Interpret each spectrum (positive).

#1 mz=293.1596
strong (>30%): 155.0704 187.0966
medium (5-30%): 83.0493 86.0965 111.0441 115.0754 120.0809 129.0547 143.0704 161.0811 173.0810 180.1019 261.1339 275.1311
Ranked ion formulas (unconfirmed): C13H25O7+ (80% of fragment height). Mass differences fit CH4O to 261.1339. Small ions: 161.0811 C7H13O4+, 143.0704 C7H11O3+, 129.0547 C6H9O3+, 120.0809 C8H10N+, 115.0754 C6H11O2+, 86.0965 C5H12N+, 83.0493 C5H7O+. Retention 5.3 min.

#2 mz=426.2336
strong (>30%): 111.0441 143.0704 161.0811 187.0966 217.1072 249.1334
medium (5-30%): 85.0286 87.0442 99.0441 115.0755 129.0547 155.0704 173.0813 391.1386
Best ion formula, uncertain: C18H36NO10+. Retention 5.4 min.
Assigned peaks: 249.1334 C11H21O6+ | 217.1072 C10H17O5+ | 187.0966 C9H15O4+ | 173.0813 C8H13O4+ | 161.0811 C7H13O4+ | 155.0704 C8H11O3+ | 143.0704 C7H11O3+ | 129.0547 C6H9O3+ | 115.0755 C6H11O2+ | 111.0441 C6H7O2+ | 99.0441 C5H7O2+ | 87.0442 C4H7O2+ | 85.0286 C4H5O2+

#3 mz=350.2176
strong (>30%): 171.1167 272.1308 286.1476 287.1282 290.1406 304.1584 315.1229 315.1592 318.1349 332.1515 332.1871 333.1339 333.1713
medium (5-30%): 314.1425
Best ion formula, uncertain: C16H32NO7+. This scan alone may not settle the call. Retention 5.6 min.

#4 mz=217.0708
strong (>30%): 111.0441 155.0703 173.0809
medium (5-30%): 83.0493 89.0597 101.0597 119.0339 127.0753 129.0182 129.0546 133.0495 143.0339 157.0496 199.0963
Composition C9H13O6+; not identified further. This scan alone may not settle the call. Retention 5.9 min.
Assigned peaks: 173.0809 C8H13O4+ (CO2 lost) | 157.0496 C7H9O4+ (C2H4O2 lost) | 155.0703 C8H11O3+ (CH2O3 lost) | 143.0339 C6H7O4+ (C3H6O2 lost) | 133.0495 C5H9O4+ (C4H4O2 lost) | 129.0546 C6H9O3+ (C3H4O3 lost) | 129.0182 C5H5O4+ (C4H8O2 lost) | 127.0753 C7H11O2+ (C2H2O4 lost) | 119.0339 C4H7O4+ (C5H6O2 lost) | 111.0441 C6H7O2+ | 101.0597 C5H9O2+ | 89.0597 C4H9O2+ | 83.0493 C5H7O+

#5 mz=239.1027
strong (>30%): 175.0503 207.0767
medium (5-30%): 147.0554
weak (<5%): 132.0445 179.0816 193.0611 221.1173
Ion C11H15N2O4+, likely [M+H]+ of C11H14N2O4; structure open. Likely class: Benzene and substituted derivatives. Retention 6.0 min.
Candidates for C11H14N2O4 [M+H]+, with the chance of each: Obtucarbamate A, COC(=O)Nc1ccc(C)c(NC(=O)OC)c1 (0.18) | Obtucarbamate B, COC(=O)Nc1cccc(NC(=O)OC)c1C (0.07) | something else (0.75)
Assigned peaks: 207.0767 C10H11N2O3+ (CH4O lost) | 193.0611 C9H9N2O3+ (C2H6O lost) | 175.0503 C9H7N2O2+ (C2H8O2 lost) | 147.0554 C8H7N2O+ (C3H8O3 lost)

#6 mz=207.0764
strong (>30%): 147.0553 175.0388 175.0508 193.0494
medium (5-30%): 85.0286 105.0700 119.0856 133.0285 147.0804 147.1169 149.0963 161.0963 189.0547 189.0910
Best ion formula, uncertain: C10H11N2O3+. May be an in-source fragment. Retention 6.0 min.

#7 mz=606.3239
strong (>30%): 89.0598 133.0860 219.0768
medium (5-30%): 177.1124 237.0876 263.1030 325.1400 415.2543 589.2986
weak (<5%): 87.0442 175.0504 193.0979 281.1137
Small ions: 133.0860 C6H13O3+, 89.0598 C4H9O2+. Retention 6.2 min.

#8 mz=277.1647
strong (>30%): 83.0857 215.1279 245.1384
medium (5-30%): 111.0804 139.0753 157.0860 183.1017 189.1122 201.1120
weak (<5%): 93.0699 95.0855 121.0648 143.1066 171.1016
Tentatively 9-[2-(2-hydroxyethoxy)ethoxy]-9-oxononanoic acid, O=C(O)CCCCCCCC(=O)OCCOCCO or a related isomer (C13H24O6, [M+H]+). Retention 6.6 min.
Candidates for C13H24O6 [M+H]+, with the chance of each: 9-[2-(2-hydroxyethoxy)ethoxy]-9-oxononanoic acid, O=C(O)CCCCCCCC(=O)OCCOCCO (0.22) | something else (0.78)
Assigned peaks: 245.1384 C12H21O5+ (CH4O lost) | 215.1279 C11H19O4+ (C2H6O2 lost) | 201.1120 C10H17O4+ (C3H8O2 lost) | 189.1122 C9H17O4+ (C4H8O2 lost) | 183.1017 C10H15O3+ (C3H10O3 lost) | 157.0860 C8H13O3+ | 143.1066 C8H15O2+ | 139.0753 C8H11O2+ | 111.0804 C7H11O+ | 83.0857 C6H11+

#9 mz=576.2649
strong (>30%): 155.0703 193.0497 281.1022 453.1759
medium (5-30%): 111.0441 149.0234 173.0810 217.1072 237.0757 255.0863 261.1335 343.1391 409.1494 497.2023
Best ion formula, uncertain: C26H42NO13+. Retention 7.1 min.
Assigned peaks: 497.2023 C24H33O11+ (C2H9NO2 lost) | 343.1391 C16H23O8+ | 281.1022 C14H17O6+ | 261.1335 C12H21O6+ | 255.0863 C12H15O6+ | 237.0757 C12H13O5+ | 217.1072 C10H17O5+ | 193.0497 C10H9O4+ | 173.0810 C8H13O4+ | 155.0703 C8H11O3+ | 149.0234 C8H5O3+ | 111.0441 C6H7O2+

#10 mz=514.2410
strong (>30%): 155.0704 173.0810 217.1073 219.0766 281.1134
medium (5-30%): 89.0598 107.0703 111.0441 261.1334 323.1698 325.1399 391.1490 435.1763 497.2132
Best ion formula, uncertain: C23H36N3O10+. Retention 7.4 min.
Assigned peaks: 497.2132 C23H33N2O10+ (NH3 lost) | 435.1763 C21H27N2O8+ (C2H9NO2 lost) | 325.1399 C15H21N2O6+ | 323.1698 C14H27O8+ | 281.1134 C13H17N2O5+ | 261.1334 C12H21O6+ | 219.0766 C11H11N2O3+ | 217.1073 C10H17O5+ | 173.0810 C8H13O4+ | 155.0704 C8H11O3+ | 111.0441 C6H7O2+ | 107.0703 C4H11O3+ | 89.0598 C4H9O2+

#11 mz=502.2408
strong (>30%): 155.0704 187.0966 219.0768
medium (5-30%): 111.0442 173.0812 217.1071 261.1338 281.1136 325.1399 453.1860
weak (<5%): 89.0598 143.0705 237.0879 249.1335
Ranked ion formulas (unconfirmed): C22H36N3O10+ (97% of fragment height). Small ions: 155.0704 C8H11O3+, 111.0442 C6H7O2+. Retention 7.4 min.

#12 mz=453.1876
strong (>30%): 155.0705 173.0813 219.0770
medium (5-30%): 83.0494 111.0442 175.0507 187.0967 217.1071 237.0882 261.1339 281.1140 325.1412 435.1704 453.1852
Ranked ion formulas (unconfirmed): C21H29N2O9+ (87% of fragment height). Small ions: 155.0705 C8H11O3+, 111.0442 C6H7O2+, 83.0494 C5H7O+. Retention 7.4 min.

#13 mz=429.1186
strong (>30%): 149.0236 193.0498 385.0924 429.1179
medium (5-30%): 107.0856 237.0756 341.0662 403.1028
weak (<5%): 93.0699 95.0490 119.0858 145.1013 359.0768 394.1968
Ion C22H21O9+, likely [M+H]+ of C22H20O9; structure open. Retention 7.5 min.
Candidates for C22H20O9 [M+H]+, with the chance of each: O=C1OCCOCCOC(=O)c2ccc(cc2)C(=O)OCCOC(=O)c2ccc1cc2 (0.30) | O=C1OCCOCCOC(=O)c2cccc(c2)C(=O)OCCOC(=O)c2cccc1c2 (0.14) | O=C1OCCOCCOC(=O)c2ccccc2C(=O)OCCOC(=O)c2ccccc21 (0.09) | something else (0.47)
Assigned peaks: 429.1179 C22H21O9+ precursor | 403.1028 C20H19O9+ (C2H2 lost) | 385.0924 C20H17O8+ (C2H4O lost) | 359.0768 C18H15O8+ (C4H6O lost) | 341.0662 C18H13O7+ (C4H8O2 lost) | 237.0756 C12H13O5+ | 193.0498 C10H9O4+ | 149.0236 C8H5O3+ | 145.1013 C11H13+ | 119.0858 C9H11+ | 107.0856 C8H11+ | 95.0490 C6H7O+ | 93.0699 C7H9+

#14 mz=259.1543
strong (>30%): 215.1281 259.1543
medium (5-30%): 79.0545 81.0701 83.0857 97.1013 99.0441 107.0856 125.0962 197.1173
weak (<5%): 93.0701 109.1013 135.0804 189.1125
Tentatively 1,4,7-trioxacyclohexadecane-8,16-dione, O=C1CCCCCCCC(=O)OCCOCCO1 or a related isomer (C13H22O5, [M+H]+). Retention 7.5 min.
Candidates, with the chance of each: 1,4,7-trioxacyclohexadecane-8,16-dione, O=C1CCCCCCCC(=O)OCCOCCO1 as [M+H]+ (0.33) | 9-[2-(2-hydroxyethoxy)ethoxy]-9-oxononanoic acid, O=C(O)CCCCCCCC(=O)OCCOCCO as [M+H-H2O]+ (0.05) | bis(2-hydroxyethyl) nonanedioate, O=C(CCCCCCCC(=O)OCCO)OCCO as [M+H-H2O]+ (0.04) | something else (0.58)
Assigned peaks: 259.1543 C13H23O5+ precursor | 215.1281 C11H19O4+ (C2H4O lost) | 197.1173 C11H17O3+ (C2H6O2 lost) | 135.0804 C9H11O+ | 125.0962 C8H13O+ | 109.1013 C8H13+ | 107.0856 C8H11+ | 99.0441 C5H7O2+ | 97.1013 C7H13+ | 83.0857 C6H11+ | 81.0701 C6H9+ | 79.0545 C6H7+

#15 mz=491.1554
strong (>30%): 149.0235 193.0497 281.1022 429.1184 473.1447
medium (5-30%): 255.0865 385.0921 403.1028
Tentatively O=C(OCCO)c1ccc(C(=O)OCCOC(=O)c2ccc(C(=O)OCCOCCO)cc2)cc1 or a related isomer (C24H26O11, [M+H]+). Retention 7.5 min.
Candidates for C24H26O11 [M+H]+, with the chance of each: O=C(OCCO)c1ccc(C(=O)OCCOC(=O)c2ccc(C(=O)OCCOCCO)cc2)cc1 (0.24) | something else (0.76)
Assigned peaks: 473.1447 C24H25O10+ (H2O lost) | 429.1184 C22H21O9+ (C2H6O2 lost) | 403.1028 C20H19O9+ (C4H8O2 lost) | 385.0921 C20H17O8+ | 281.1022 C14H17O6+ | 255.0865 C12H15O6+ | 193.0497 C10H9O4+ | 149.0235 C8H5O3+

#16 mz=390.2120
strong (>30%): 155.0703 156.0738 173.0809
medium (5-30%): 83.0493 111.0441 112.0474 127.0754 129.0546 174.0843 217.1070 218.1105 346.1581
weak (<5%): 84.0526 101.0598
Ion C18H32NO8+, likely [M+NH4]+ of C18H28O8; structure open. Retention 7.6 min.
Assigned peaks: 217.1070 C10H17O5+ | 173.0809 C8H13O4+ | 155.0703 C8H11O3+ | 129.0546 C6H9O3+ | 127.0754 C7H11O2+ | 111.0441 C6H7O2+ | 101.0598 C5H9O2+ | 83.0493 C5H7O+

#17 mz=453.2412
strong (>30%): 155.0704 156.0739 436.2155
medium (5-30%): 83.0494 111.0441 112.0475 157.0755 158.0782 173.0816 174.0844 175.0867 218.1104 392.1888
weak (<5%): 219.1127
Mass differences fit NH3 to 436.2155. Small ions: 155.0704 C8H11O3+, 111.0441 C6H7O2+, 83.0494 C5H7O+. Retention 7.6 min.

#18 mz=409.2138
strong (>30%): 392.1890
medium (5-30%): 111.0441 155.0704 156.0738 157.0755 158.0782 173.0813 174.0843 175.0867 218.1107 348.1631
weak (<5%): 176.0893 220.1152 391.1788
Small ions: 157.0755 C10H9N2+, 155.0704 C8H11O3+, 111.0441 C6H7O2+. Retention 7.6 min.

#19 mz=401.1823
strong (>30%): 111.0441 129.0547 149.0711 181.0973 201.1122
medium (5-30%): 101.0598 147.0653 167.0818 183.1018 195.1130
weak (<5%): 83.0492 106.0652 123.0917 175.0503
Best ion formula, uncertain: C20H25N4O5+. Retention 7.7 min.
Candidates for C20H24N4O5 [M+H]+, with the chance of each: Cn1cccc1C(CNC(=O)C(=O)Nc1ccc2c(c1)OCO2)N1CCOCC1 (0.13) | something else (0.87)
Assigned peaks: 201.1122 C10H17O4+ | 195.1130 C10H15N2O2+ | 181.0973 C9H13N2O2+ | 175.0503 C9H7N2O2+ | 167.0818 C8H11N2O2+ | 149.0711 C8H9N2O+ | 147.0653 C6H11O4+ | 129.0547 C6H9O3+ | 123.0917 C7H11N2+ | 111.0441 C6H7O2+ | 101.0598 C5H9O2+ | 83.0492 C5H7O+

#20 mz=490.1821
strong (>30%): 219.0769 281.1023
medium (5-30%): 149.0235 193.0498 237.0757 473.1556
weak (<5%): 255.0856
Ranked ion formulas (unconfirmed): C23H28N3O9+ (95% of fragment height). If C23H28N3O9+: main product ions: 473.1556 C23H25N2O9+, 281.1023 C14H17O6+, 237.0757 C12H13O5+, 219.0769 C11H11N2O3+, 193.0498 C10H9O4+, 149.0235 C8H5O3+. Mass differences fit NH3 to 473.1556. Retention 7.7 min.

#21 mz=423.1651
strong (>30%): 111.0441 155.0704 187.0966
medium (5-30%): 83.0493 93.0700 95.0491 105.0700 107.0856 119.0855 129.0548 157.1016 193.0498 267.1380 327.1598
Best ion formula, uncertain: C21H27O9+. Retention 7.8 min.
Assigned peaks: 327.1598 C20H23O4+ (CH4O5 lost) | 267.1380 C18H19O2+ | 193.0498 C10H9O4+ | 187.0966 C9H15O4+ | 157.1016 C12H13+ | 155.0704 C8H11O3+ | 129.0548 C6H9O3+ | 119.0855 C9H11+ | 111.0441 C6H7O2+ | 107.0856 C8H11+ | 105.0700 C8H9+ | 95.0491 C6H7O+ | 93.0700 C7H9+ | 83.0493 C5H7O+

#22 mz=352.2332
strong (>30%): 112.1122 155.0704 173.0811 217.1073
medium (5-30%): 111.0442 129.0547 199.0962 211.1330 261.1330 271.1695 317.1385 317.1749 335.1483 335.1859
Composition C16H34NO7+; not identified further. Likely class: Fatty Acyls. Retention 7.9 min.
Assigned peaks: 173.0811 C8H13O4+ | 155.0704 C8H11O3+ | 129.0547 C6H9O3+ | 111.0442 C6H7O2+

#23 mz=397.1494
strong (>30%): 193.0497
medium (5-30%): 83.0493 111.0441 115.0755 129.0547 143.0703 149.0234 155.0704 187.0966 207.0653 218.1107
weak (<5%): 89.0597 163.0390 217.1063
Best ion formula, uncertain: C19H25O9+. Retention 8.0 min.
Assigned peaks: 207.0653 C11H11O4+ | 193.0497 C10H9O4+ | 187.0966 C9H15O4+ | 163.0390 C9H7O3+ | 155.0704 C8H11O3+ | 149.0234 C8H5O3+ | 143.0703 C7H11O3+ | 129.0547 C6H9O3+ | 115.0755 C6H11O2+ | 111.0441 C6H7O2+ | 89.0597 C4H9O2+ | 83.0493 C5H7O+

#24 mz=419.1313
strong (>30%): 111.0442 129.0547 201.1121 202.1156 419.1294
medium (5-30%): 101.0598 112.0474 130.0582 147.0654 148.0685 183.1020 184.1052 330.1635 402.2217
Ion C19H24NaO9+, likely [M+Na]+ of C19H24O9; structure open. Another ion of the same compound would help confirm this. Retention 8.0 min.
Assigned peaks: 419.1294 C19H24NaO9+ precursor | 201.1121 C10H17O4+ | 183.1020 C10H15O3+ | 147.0654 C6H11O4+ | 129.0547 C6H9O3+ | 111.0442 C6H7O2+ | 101.0598 C5H9O2+

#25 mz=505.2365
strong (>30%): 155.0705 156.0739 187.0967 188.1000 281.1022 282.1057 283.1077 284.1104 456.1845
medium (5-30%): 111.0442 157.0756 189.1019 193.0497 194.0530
Small ions: 157.0756 C10H9N2+, 155.0705 C8H11O3+, 111.0442 C6H7O2+. Retention 8.1 min.

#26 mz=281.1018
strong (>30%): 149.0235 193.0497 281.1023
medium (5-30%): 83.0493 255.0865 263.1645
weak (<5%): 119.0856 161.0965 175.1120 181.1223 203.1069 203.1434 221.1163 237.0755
Best ion formula, uncertain: C14H17O6+. May be an in-source fragment. Retention 8.1 min.
Assigned peaks: 281.1023 C14H17O6+ precursor | 255.0865 C12H15O6+ (C2H2 lost) | 237.0755 C12H13O5+ (C2H4O lost) | 203.1069 C13H15O2+ (CH2O4 lost) | 193.0497 C10H9O4+ (C4H8O2 lost) | 181.1223 C11H17O2+ (C3O4 lost) | 175.1120 C12H15O+ | 161.0965 C11H13O+ | 149.0235 C8H5O3+ | 119.0856 C9H11+ | 83.0493 C5H7O+

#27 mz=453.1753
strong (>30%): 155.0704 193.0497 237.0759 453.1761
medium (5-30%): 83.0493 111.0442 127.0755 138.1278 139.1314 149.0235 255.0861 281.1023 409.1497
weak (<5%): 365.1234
Tentatively O=C1CCCCC(=O)OCCOCCOC(=O)c2cccc(c2)C(=O)OCCOCCO1 or a related isomer (C22H28O10, [M+H]+). Retention 8.1 min.
Candidates for C22H28O10 [M+H]+, with the chance of each: O=C1CCCCC(=O)OCCOCCOC(=O)c2ccccc2C(=O)OCCOCCO1 (0.30) | O=C1CCCCC(=O)OCCOCCOC(=O)c2cccc(c2)C(=O)OCCOCCO1 (0.23) | O=C1CCCCC(=O)OCCOCCOC(=O)c2ccc(cc2)C(=O)OCCOCCO1 (in silico) (0.03) | something else (0.44)
Assigned peaks: 453.1761 C22H29O10+ precursor | 409.1497 C20H25O9+ (C2H4O lost) | 365.1234 C18H21O8+ (C4H8O2 lost) | 281.1023 C14H17O6+ | 255.0861 C12H15O6+ | 237.0759 C12H13O5+ | 193.0497 C10H9O4+ | 155.0704 C8H11O3+ | 149.0235 C8H5O3+ | 127.0755 C7H11O2+ | 111.0442 C6H7O2+ | 83.0493 C5H7O+

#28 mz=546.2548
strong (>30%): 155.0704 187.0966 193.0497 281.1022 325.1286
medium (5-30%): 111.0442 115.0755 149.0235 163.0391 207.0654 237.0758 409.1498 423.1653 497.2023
Best ion formula, uncertain: C25H40NO12+. Retention 8.2 min.
Assigned peaks: 497.2023 C24H33O11+ (CH7NO lost) | 325.1286 C16H21O7+ | 281.1022 C14H17O6+ | 237.0758 C12H13O5+ | 207.0654 C11H11O4+ | 193.0497 C10H9O4+ | 187.0966 C9H15O4+ | 163.0391 C9H7O3+ | 155.0704 C8H11O3+ | 149.0235 C8H5O3+ | 115.0755 C6H11O2+ | 111.0442 C6H7O2+

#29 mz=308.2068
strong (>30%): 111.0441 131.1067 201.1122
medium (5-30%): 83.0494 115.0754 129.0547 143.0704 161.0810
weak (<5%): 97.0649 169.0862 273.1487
Ion C14H30NO6+, likely [M+NH4]+ of C14H26O6; structure open. Retention 8.3 min.
Assigned peaks: 161.0810 C7H13O4+ | 143.0704 C7H11O3+ | 131.1067 C7H15O2+ | 129.0547 C6H9O3+ | 115.0754 C6H11O2+ | 111.0441 C6H7O2+ | 97.0649 C6H9O+ | 83.0494 C5H7O+

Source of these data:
Source given for the study: environmental samples
Instrument: Q Exactive
Preparation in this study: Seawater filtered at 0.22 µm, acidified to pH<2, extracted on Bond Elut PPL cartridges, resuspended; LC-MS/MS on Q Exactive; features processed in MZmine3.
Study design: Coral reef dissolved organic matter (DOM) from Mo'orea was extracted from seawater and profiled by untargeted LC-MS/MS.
Material: seawater DOM (PPL extract)
Method: Q Exactive LC-MS/MS, PPL extract
Setting: coral reef, Mo'orea
Title: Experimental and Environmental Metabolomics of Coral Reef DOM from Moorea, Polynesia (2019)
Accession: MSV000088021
